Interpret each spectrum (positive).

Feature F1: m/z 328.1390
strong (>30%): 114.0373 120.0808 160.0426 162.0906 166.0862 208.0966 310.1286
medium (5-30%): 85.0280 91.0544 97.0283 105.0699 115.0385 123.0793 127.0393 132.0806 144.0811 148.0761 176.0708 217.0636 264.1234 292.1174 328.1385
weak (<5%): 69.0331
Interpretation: Tentatively O=CC(NC(Cc1ccccc1)C(=O)O)C(O)C(O)C(O)CO or a related isomer (C15H21NO7, [M+H]+). Observed at 1.1 min.
Structure candidates for C15H21NO7 [M+H]+, most likely first: O=CC(NC(Cc1ccccc1)C(=O)O)C(O)C(O)C(O)CO, p=40%; O=C(O)C(Cc1ccccc1)NC1OC(CO)C(O)C(O)C1O (in silico), p=5%; none of these, p=55%
Annotated peaks: m/z 85.0280 C4H5O2+; m/z 91.0544 C7H7+; m/z 97.0283 C5H5O2+; m/z 105.0699 C8H9+; m/z 120.0808 C8H10N+; m/z 127.0393 C6H7O3+; m/z 132.0806 C9H10N+; m/z 144.0811 C10H10N+; m/z 148.0761 C9H10NO+; m/z 162.0906 C10H12NO+; m/z 166.0862 C9H12NO2+; m/z 176.0708 C10H10NO2+; m/z 208.0966 C11H14NO3+; m/z 264.1234 C14H18NO4+ (CH2O2 + H2O lost); m/z 292.1174 C15H18NO5+ (2 H2O lost); m/z 310.1286 C15H20NO6+ (H2O lost); m/z 328.1385 precursor

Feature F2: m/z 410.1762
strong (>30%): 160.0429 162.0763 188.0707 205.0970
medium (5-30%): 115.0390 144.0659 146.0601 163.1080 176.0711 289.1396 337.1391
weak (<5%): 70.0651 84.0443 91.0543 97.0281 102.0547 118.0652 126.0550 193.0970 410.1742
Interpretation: Low-mass fragments fit 163.1080 C6H15N2O3+, 144.0659 C6H10NO3+, 115.0390 C5H7O3+. No confident formula. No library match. Observed at 1.1 min.

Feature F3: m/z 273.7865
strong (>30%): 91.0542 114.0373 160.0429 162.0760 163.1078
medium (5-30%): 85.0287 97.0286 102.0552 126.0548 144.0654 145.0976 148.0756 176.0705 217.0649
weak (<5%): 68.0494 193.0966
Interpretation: No confident formula. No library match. Observed at 1.1 min.

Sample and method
Species: Mus musculus
MS platform: impact II
Preparation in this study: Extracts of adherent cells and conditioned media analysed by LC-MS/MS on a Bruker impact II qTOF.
This injection: material: conditioned medium; treatment: exposed to B. thailandensis; strain: RAW264.7; dose: MOI 200; time: 3 h post exposure
Data set: Burkholderia thailandensis-exposed Murine Airway Epithelial and Murine Macrophage Cells and Monocultures
MassIVE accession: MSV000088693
